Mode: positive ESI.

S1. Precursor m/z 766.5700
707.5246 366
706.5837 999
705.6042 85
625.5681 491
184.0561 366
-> Tentative composition C44H81NO7P+. A better scan would help confirm this. Retention time: 19.9 min.

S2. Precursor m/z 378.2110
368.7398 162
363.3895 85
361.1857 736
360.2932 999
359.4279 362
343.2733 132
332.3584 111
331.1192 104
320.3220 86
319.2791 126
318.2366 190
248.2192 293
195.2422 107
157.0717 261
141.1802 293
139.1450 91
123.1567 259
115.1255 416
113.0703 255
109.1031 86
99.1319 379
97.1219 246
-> Tentative composition C17H32NO8+. A better scan would help confirm this. Much of the strong signal is not assigned to this ion. Retention time: 17.8 min.

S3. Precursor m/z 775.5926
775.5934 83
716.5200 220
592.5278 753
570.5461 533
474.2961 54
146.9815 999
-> Tentative composition C42H84N2O8P+. A better scan would help confirm this. Retention time: 19.4 min.
Peaks: 775.5934 C42H84N2O8P+ precursor; 716.5200 C39H75NO8P+ (C3H9N lost); 592.5278 C37H70NO4+; 570.5461 C35H72NO4+; 474.2961 C24H45NO6P+

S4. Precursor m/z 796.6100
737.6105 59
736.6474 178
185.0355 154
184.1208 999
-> Tentative composition C46H85NO7P+. What was isolated is the M+2 isotope of that ion. Retention time: 20.1 min.

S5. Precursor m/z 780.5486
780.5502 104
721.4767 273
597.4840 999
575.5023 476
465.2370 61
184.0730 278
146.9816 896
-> C42H80NNaO8P+; most likely C42H80NO8P as [M+Na]+. No structure assigned. Class: Glycerophospholipids. Retention time: 19.3 min.
Peaks: 780.5502 C42H80NNaO8P+ precursor; 721.4767 C39H71NaO8P+ (C3H9N lost); 465.2370 C23H39NaO6P+; 146.9816 C2H5NaO4P+

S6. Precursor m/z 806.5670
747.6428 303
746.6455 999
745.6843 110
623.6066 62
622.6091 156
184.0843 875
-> Tentative composition C46H81NO8P+. A better scan would help confirm this. Much of the strong signal is not assigned to this ion. Retention time: 18.0 min.

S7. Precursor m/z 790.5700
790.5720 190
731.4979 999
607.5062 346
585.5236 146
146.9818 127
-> C44H82NNaO7P+; most likely C44H82NO7P as [M+Na]+. No structure assigned. Class: Glycerophospholipids. Retention time: 20.0 min.
Peaks: 790.5720 C44H82NNaO7P+ precursor; 731.4979 C41H73NaO7P+ (C3H9N lost); 585.5236 C39H69O3+; 146.9818 C2H5NaO4P+

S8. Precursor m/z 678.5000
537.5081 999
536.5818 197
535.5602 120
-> Likely inorganic or metal-containing ion. A better scan would help confirm this. Retention time: 18.1 min.

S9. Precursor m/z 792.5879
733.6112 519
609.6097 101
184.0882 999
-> Probably PC 38:4, C46H84NO8P, as [M+H-H2O]+. Retention time: 18.6 min.

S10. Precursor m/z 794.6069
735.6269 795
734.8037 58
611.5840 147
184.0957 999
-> Tentatively the lipid PC O-38:5 (C46H84NO7P, [M+H]+). A better scan would help confirm this. Retention time: 20.0 min.
Peaks: 184.0957 C9H14NO3+

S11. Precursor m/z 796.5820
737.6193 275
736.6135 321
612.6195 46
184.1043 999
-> Tentative composition C45H83NO8P+. A better scan would help confirm this. Much of the strong signal is not assigned to this ion. Retention time: 19.7 min.

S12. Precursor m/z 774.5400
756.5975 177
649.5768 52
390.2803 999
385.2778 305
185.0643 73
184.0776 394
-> Composition C45H77NO7P+; not identified further. A better scan would help confirm this. Retention time: 19.9 min.

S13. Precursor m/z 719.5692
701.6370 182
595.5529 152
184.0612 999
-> Probably SM 34:1;O3, C39H79N2O7P, as [M+H]+. A better scan would help confirm this. Retention time: 17.5 min.

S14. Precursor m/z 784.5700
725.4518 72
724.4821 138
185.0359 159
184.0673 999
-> Tentative composition C47H78NO8+. Much of the strong signal is not assigned to this ion. Retention time: 18.0 min.

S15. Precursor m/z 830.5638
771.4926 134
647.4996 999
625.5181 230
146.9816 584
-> C46H82NNaO8P+; most likely C46H82NO8P as [M+Na]+. No structure assigned. Class: Glycerophospholipids. Retention time: 18.9 min.
Peaks: 771.4926 C43H73NaO8P+ (C3H9N lost); 146.9816 C2H5NaO4P+

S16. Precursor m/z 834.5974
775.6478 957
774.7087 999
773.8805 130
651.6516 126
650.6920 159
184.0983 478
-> Tentative composition C48H85NO8P+. A better scan would help confirm this. Much of the strong signal is not assigned to this ion. Retention time: 19.8 min.

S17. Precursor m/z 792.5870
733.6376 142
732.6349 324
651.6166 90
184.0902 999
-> Tentative composition C46H83NO7P+. A better scan would help confirm this. Retention time: 19.5 min.

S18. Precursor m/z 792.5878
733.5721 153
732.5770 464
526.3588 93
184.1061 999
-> Tentative composition C46H83NO7P+. A better scan would help confirm this. Much of the strong signal is not assigned to this ion. Retention time: 19.9 min.

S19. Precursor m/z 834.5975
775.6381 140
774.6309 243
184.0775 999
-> Composition C48H85NO8P+; not identified further. This ion alone may not settle the call. Retention time: 20.2 min.

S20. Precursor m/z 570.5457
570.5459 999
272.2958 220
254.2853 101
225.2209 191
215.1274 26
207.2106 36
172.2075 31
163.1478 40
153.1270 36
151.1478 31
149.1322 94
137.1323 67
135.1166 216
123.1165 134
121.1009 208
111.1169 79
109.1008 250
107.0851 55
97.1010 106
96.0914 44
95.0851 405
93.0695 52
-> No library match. Formula: undetermined. By mass alone: 163.1478 C12H19+, 153.1270 C10H17O+, 151.1478 C11H19+, 149.1322 C11H17+, 137.1323 C10H17+, 135.1166 C10H15+, 123.1165 C9H15+, 121.1009 C9H13+, 111.1169 C8H15+, 109.1008 C8H13+, 107.0851 C8H11+, 97.1010 C7H13+, 95.0851 C7H11+, 93.0695 C7H9+. Retention time: 19.9 min.

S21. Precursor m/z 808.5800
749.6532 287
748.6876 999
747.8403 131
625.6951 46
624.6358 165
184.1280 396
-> Tentative composition C44H84NNaO8P+. Much of the strong signal is not assigned to this ion. Retention time: 19.8 min.

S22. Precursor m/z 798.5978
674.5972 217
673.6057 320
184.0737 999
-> Tentative composition C45H85NO8P+. Class: Glycerophospholipids. Retention time: 20.2 min.
Peaks: 184.0737 C5H15NO4P+

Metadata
Organism: Homo sapiens
MS platform: LTQ Velos ETD
Clinical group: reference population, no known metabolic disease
Material: blood plasma
Method: LC-MS/MS lipidomics positive mode
Study: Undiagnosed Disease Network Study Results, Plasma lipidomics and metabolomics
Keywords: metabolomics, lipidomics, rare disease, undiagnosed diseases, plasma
